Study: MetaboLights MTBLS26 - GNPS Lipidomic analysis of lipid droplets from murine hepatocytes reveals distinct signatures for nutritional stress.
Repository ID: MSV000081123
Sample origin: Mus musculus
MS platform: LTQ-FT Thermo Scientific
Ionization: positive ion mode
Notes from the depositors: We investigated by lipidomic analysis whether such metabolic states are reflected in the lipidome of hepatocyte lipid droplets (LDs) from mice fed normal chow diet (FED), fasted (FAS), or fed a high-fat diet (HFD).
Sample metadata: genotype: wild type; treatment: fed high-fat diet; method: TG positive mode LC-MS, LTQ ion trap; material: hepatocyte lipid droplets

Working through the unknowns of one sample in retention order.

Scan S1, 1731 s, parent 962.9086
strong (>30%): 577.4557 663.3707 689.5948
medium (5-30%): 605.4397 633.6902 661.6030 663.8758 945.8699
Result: Ion formula probably C61H120NO6+. Some main peaks are unassigned, so the spectrum may be mixed.

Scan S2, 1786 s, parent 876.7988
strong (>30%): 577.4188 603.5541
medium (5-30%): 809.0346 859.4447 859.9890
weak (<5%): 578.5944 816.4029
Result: The ion is C55H106NO6+. A better scan would help confirm this. Some main peaks are unassigned, so the spectrum may be mixed.

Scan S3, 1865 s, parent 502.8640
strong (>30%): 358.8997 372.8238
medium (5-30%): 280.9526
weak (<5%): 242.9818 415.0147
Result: Reads as inorganic or metal-containing ion. Confidence 0.65.

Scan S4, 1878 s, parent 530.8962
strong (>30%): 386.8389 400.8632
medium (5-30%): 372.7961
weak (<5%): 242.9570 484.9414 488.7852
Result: Reads as inorganic or metal-containing ion. Confidence 0.80.

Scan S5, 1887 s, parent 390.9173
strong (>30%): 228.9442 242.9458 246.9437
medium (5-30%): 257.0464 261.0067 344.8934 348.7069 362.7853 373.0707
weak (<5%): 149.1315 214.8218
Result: Reads as inorganic or metal-containing ion. Confidence 0.65.

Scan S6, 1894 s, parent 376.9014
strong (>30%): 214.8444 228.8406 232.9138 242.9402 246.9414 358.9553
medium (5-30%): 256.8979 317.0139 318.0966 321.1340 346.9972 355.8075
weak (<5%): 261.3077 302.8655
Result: Reads as inorganic or metal-containing ion. Confidence 0.65.

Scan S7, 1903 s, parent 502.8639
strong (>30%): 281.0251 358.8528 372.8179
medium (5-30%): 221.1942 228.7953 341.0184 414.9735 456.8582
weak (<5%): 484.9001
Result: Reads as inorganic or metal-containing ion. Confidence 0.65.

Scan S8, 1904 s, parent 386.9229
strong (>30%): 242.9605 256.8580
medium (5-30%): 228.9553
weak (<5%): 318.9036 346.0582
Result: Reads as inorganic or metal-containing ion. Confidence 0.65.
